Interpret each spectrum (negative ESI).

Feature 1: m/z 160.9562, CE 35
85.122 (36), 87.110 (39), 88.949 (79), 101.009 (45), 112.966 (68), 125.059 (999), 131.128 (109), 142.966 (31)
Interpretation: Tentative composition C6H3Cl2O-. This scan alone may not settle the call. Much of the strong signal is not assigned to this ion. Elutes at 2562 s.

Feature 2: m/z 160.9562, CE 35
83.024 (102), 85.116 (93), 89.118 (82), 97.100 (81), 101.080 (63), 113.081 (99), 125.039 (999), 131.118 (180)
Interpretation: Tentative composition C6H3Cl2O-. This scan alone may not settle the call. Much of the strong signal is not assigned to this ion. Elutes at 2561 s.

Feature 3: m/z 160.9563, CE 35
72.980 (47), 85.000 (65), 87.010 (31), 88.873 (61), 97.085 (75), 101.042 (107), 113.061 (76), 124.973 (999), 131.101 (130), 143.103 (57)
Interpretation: Tentative composition C6H3Cl2O-. This scan alone may not settle the call. Much of the strong signal is not assigned to this ion. Elutes at 2549 s.

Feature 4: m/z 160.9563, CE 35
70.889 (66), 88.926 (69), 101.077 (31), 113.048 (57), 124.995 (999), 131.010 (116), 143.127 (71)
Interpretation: Tentative composition C6H3Cl2O-. Possibly formed in the source. Much of the strong signal is not assigned to this ion. Elutes at 2538 s.

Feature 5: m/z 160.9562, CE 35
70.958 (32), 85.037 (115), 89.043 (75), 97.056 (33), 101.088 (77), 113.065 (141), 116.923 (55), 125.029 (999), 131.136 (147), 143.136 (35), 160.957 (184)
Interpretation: Tentative composition C6H3Cl2O-. This scan alone may not settle the call. Much of the strong signal is not assigned to this ion. Elutes at 2557 s.

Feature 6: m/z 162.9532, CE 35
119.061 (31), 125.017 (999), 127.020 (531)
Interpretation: Tentative composition C6H3Cl2O-. What was isolated is the M+2 isotope of that ion. Elutes at 2556 s.

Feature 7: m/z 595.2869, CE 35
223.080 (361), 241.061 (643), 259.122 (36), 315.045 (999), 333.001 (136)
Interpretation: Tentative composition C27H48O12P-. Elutes at 2544 s.

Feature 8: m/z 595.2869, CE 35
223.097 (358, C12H15O4-), 241.010 (685, C6H10O8P-), 279.199 (332), 315.049 (999), 333.170 (101, C12H30O8P-), 415.202 (32)
Interpretation: Tentatively the lipid LPI 18:2 (C27H49O12P, [M-H]-). Estimated probability 0.51. Elutes at 2537 s.

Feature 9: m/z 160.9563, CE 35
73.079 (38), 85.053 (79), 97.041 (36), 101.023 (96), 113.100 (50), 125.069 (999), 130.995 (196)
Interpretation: Tentative composition C6H3Cl2O-. This scan alone may not settle the call. Much of the strong signal is not assigned to this ion. Elutes at 2550 s.

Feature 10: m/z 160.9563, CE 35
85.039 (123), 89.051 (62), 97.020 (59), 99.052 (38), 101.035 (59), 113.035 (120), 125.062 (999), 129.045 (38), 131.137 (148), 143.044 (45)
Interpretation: Tentative composition C6H3Cl2O-. Possibly formed in the source. Much of the strong signal is not assigned to this ion. Elutes at 2541 s.

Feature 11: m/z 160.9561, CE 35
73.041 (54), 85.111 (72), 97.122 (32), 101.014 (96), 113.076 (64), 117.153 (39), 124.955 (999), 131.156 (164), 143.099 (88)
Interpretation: Tentative composition C6H3Cl2O-. This scan alone may not settle the call. Elutes at 2555 s.

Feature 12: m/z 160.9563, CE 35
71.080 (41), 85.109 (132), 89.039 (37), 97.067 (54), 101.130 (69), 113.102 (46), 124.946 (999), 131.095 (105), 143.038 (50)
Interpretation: Tentative composition C6H3Cl2O-. Possibly formed in the source. Much of the strong signal is not assigned to this ion. Elutes at 2543 s.

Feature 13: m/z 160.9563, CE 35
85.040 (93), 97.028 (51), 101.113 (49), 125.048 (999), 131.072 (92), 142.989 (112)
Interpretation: Tentative composition C6H3Cl2O-. Possibly formed in the source. Much of the strong signal is not assigned to this ion. Elutes at 2540 s.

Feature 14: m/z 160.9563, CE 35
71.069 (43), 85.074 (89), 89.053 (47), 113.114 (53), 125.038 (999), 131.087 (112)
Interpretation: Tentative composition C6H3Cl2O-. This scan alone may not settle the call. Much of the strong signal is not assigned to this ion. Elutes at 2547 s.

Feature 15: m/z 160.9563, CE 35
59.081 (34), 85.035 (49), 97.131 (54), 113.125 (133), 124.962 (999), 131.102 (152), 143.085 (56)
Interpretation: Tentative composition C6H3Cl2O-. This scan alone may not settle the call. Much of the strong signal is not assigned to this ion. Elutes at 2553 s.

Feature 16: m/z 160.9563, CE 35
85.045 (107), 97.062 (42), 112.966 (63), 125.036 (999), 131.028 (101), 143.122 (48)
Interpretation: Tentative composition C6H3Cl2O-. This scan alone may not settle the call. Much of the strong signal is not assigned to this ion. Elutes at 2552 s.

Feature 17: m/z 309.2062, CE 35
291.194 (999, C18H27O3- (H2O lost))
Interpretation: Tentative composition C18H29O4-. This scan alone may not settle the call. Estimated probability 0.84. Elutes at 2536 s.

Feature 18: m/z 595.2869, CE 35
223.074 (356, C8H16O5P-), 240.990 (642, C9H6O6P-), 279.226 (417), 315.042 (999), 333.071 (123)
Interpretation: Tentatively the lipid LPI 18:2 (C27H49O12P, [M-H]-). Estimated probability 0.56. Elutes at 2546 s.

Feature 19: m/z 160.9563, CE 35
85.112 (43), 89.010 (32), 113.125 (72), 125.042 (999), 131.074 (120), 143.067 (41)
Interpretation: Tentative composition C6H3Cl2O-. This scan alone may not settle the call. Much of the strong signal is not assigned to this ion. Elutes at 2559 s.

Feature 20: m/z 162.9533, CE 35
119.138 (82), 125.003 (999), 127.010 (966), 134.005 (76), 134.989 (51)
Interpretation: Tentative composition C6H3Cl2O-. What was isolated is the M+2 isotope of that ion. Elutes at 2554 s.

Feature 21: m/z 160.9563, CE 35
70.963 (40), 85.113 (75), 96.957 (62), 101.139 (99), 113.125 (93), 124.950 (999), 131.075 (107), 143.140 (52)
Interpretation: Tentative composition C6H3Cl2O-. Possibly formed in the source. Much of the strong signal is not assigned to this ion. Elutes at 2545 s.

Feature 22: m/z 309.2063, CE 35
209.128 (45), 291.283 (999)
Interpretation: Tentative composition C18H29O4-. This scan alone may not settle the call. Much of the strong signal is not assigned to this ion. Elutes at 2538 s.

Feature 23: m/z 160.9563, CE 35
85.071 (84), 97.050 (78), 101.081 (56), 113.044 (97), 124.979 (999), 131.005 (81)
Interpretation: Tentative composition C6H3Cl2O-. Estimated probability 0.63. Elutes at 2534 s.
Ranked candidates for C6H4Cl2O [M-H]-: 3,4-Dichlorophenol, Oc1ccc(Cl)c(Cl)c1, p=29%; 2,5-Dichlorophenol, Oc1cc(Cl)ccc1Cl, p=5%; 2,3-Dichlorophenol, Oc1cccc(Cl)c1Cl, p=4%; 2,4-Dichlorophenol, Oc1ccc(Cl)cc1Cl, p=3%; something else, p=59%

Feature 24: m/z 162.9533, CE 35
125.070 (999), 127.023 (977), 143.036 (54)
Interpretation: Tentative composition C6H3Cl2O-. What was isolated is the M+2 isotope of that ion. Elutes at 2552 s.

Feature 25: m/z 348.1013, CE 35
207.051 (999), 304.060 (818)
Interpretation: Tentative composition C16H18N3O4S-. This scan alone may not settle the call. Much of the strong signal is not assigned to this ion. Elutes at 2548 s.

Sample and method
Listed for the study as a whole: Jatropha curcas, blank sample
Instrument: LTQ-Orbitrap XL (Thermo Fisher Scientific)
Sample: organism: Jatropha curcas; isolate: KDRI2022_SE15_JC0002; dev stage: stage 2; tissue: fruit
Data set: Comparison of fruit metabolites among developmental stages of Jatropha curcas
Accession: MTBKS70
